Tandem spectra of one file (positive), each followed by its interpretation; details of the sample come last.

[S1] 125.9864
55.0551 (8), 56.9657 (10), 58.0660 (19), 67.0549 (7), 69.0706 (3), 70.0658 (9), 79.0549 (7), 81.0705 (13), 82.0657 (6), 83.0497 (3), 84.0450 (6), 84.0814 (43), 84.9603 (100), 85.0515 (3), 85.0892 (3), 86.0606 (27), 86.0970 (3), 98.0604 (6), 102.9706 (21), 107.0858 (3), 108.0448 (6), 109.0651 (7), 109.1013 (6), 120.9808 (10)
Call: Likely inorganic or metal-containing ion. (p = 0.80). Retention time: 1.2 min.

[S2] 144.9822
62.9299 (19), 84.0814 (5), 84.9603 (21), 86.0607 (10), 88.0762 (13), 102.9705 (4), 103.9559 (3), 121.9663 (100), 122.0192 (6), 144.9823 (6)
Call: Reads as iron adduct ion (FeC3H7NO2+). (p = 0.97). Retention time: 1.2 min.

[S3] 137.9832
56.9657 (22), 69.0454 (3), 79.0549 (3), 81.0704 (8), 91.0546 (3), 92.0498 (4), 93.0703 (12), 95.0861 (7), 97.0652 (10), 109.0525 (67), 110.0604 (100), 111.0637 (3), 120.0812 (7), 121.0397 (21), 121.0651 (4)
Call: Unassigned. Retention time: 1.2 min.

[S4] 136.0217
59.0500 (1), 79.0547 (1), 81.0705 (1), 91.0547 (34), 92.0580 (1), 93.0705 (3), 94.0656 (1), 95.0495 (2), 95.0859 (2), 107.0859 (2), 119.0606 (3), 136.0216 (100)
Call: No annotation. Retention time: 1.2 min.

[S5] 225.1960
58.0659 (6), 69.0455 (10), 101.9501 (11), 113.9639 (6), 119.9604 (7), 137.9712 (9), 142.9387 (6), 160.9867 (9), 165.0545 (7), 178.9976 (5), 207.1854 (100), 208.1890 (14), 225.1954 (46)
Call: Likely formula C13H24N2O ([M+H]+, ion C13H25N2O+). (p = 0.79). Retention time: 1.3 min.
Peak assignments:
m/z 225.1954 precursor
m/z 207.1854 C13H23N2+
m/z 69.0455 C3H5N2+
m/z 58.0659 C3H8N+

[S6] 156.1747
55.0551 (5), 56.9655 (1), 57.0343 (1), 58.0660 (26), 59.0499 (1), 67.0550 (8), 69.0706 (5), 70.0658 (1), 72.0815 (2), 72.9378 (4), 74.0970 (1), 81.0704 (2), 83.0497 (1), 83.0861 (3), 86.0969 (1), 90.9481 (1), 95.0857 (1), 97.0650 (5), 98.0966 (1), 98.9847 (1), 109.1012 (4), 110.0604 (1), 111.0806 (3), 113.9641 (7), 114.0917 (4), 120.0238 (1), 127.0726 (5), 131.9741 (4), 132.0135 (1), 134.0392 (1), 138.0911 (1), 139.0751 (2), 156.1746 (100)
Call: Ion formula C10H22N+; adduct and structure open. A better scan would help confirm this. (p = 0.97). Retention time: 1.3 min.
Peak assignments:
m/z 156.1746 precursor
m/z 98.0966 C6H12N+
m/z 86.0969 C5H12N+
m/z 83.0861 C6H11+
m/z 81.0704 C6H9+
m/z 74.0970 C4H12N+
m/z 72.0815 C4H10N+
m/z 69.0706 C5H9+
m/z 67.0550 C5H7+
m/z 58.0660 C3H8N+
m/z 55.0551 C4H7+

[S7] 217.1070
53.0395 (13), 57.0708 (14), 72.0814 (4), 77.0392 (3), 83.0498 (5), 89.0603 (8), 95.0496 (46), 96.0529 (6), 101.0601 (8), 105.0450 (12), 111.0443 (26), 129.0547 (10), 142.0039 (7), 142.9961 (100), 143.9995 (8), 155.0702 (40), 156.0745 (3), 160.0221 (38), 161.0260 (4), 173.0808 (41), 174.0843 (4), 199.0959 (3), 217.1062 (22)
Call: Ion formula probably C10H17O5+. (p = 0.52). Retention time: 1.3 min.
Peak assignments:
m/z 217.1062 precursor
m/z 173.0808 C8H13O4+
m/z 155.0702 C8H11O3+
m/z 129.0547 C6H9O3+
m/z 111.0443 C6H7O2+
m/z 101.0601 C5H9O2+
m/z 95.0496 C6H7O+
m/z 89.0603 C4H9O2+
m/z 83.0498 C5H7O+
m/z 57.0708 C4H9+
m/z 53.0395 C4H5+

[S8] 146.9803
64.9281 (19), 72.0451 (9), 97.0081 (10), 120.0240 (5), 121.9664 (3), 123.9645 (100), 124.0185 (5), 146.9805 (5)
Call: Likely inorganic or metal-containing ion. (p = 0.80). Retention time: 1.3 min.

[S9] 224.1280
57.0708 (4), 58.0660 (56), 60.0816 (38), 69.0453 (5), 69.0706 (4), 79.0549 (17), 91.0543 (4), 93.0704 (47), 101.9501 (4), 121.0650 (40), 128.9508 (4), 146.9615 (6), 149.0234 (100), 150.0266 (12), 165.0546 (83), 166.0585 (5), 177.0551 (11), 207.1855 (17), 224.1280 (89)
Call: Ion formula probably C12H18NO3+. (p = 0.55). Retention time: 1.4 min.
Peak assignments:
m/z 224.1280 precursor
m/z 165.0546 C9H9O3+
m/z 121.0650 C8H9O+
m/z 93.0704 C7H9+
m/z 79.0549 C6H7+
m/z 60.0816 C3H10N+
m/z 58.0660 C3H8N+
m/z 57.0708 C4H9+

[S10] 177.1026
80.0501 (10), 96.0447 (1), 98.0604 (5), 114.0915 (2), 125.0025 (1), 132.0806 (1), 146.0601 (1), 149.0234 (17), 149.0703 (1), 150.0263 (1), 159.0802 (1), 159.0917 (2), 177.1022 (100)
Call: [M+H]+ of C10H12N2O, probably cotinine, CN1C(=O)CCC1c1cccnc1. Retention time: 1.4 min.

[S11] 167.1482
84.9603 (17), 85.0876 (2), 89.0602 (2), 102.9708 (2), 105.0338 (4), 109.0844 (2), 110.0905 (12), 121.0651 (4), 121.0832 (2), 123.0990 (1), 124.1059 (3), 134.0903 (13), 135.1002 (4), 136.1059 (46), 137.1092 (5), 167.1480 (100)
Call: Precursor loses CH5N to 136.1059. Retention time: 1.4 min.

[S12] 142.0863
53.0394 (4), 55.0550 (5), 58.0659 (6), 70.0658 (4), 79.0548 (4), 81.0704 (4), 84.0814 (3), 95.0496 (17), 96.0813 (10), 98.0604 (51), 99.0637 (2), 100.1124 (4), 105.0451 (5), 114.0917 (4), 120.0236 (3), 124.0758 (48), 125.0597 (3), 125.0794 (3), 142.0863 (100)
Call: Likely formula C7H11NO2 ([M+H]+, ion C7H12NO2+). (p = 0.75). Retention time: 1.4 min.
Peak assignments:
m/z 142.0863 precursor
m/z 125.0597 C7H9O2+
m/z 124.0758 C7H10NO+
m/z 114.0917 C6H12NO+
m/z 98.0604 C5H8NO+
m/z 96.0813 C6H10N+
m/z 95.0496 C6H7O+
m/z 84.0814 C5H10N+
m/z 81.0704 C6H9+
m/z 79.0548 C6H7+
m/z 70.0658 C4H8N+
m/z 58.0659 C3H8N+
m/z 55.0550 C4H7+
m/z 53.0394 C4H5+

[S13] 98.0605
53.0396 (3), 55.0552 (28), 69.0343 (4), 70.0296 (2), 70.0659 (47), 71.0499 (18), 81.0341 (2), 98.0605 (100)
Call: Precursor loses HCN to 71.0499, CO to 70.0659, HNCO to 55.0552. Retention time: 1.4 min.

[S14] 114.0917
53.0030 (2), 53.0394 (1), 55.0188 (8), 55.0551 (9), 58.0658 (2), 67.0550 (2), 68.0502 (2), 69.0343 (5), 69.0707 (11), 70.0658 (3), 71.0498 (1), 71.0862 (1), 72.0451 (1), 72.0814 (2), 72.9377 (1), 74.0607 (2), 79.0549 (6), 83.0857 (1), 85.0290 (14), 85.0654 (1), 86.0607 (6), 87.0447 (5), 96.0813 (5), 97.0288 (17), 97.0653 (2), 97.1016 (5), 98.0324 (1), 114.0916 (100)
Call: Likely formula C6H11NO ([M+H]+, ion C6H12NO+). (p = 0.95). Retention time: 1.4 min.
Peak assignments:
m/z 114.0916 precursor
m/z 97.0653 C6H9O+
m/z 96.0813 C6H10N+
m/z 86.0607 C4H8NO+
m/z 79.0549 C6H7+
m/z 74.0607 C3H8NO+
m/z 72.0814 C4H10N+
m/z 72.0451 C3H6NO+
m/z 71.0862 C5H11+
m/z 71.0498 C4H7O+
m/z 70.0658 C4H8N+
m/z 69.0707 C5H9+
m/z 69.0343 C4H5O+
m/z 68.0502 C4H6N+
m/z 67.0550 C5H7+
m/z 58.0658 C3H8N+
m/z 55.0551 C4H7+
m/z 55.0188 C3H3O+
m/z 53.0030 C3HO+

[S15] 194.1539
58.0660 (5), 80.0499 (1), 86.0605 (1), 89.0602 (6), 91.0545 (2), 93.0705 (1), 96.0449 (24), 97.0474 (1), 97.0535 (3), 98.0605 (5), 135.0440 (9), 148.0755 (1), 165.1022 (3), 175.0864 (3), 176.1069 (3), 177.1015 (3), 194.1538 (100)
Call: Ion formula C12H20NO+; adduct and structure open. A better scan would help confirm this. (p = 0.97). Retention time: 1.4 min.
Peak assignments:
m/z 194.1538 precursor
m/z 98.0605 C5H8NO+
m/z 96.0449 C5H6NO+
m/z 91.0545 C7H7+
m/z 86.0605 C4H8NO+
m/z 80.0499 C5H6N+
m/z 58.0660 C3H8N+

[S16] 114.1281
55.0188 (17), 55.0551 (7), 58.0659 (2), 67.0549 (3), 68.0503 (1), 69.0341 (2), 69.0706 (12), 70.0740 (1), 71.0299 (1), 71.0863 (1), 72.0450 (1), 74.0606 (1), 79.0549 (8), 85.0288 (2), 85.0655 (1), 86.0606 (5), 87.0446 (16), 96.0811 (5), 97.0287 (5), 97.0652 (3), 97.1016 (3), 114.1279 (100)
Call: Likely formula C7H15N ([M+H]+, ion C7H16N+). Retention time: 1.4 min.

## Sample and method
Study organism: Water
Preparation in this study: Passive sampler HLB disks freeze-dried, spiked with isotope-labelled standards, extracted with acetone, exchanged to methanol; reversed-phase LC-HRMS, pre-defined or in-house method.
Method: in-house method, reversed-phase LC-HRMS
Material: river water passive sampler extract
MassIVE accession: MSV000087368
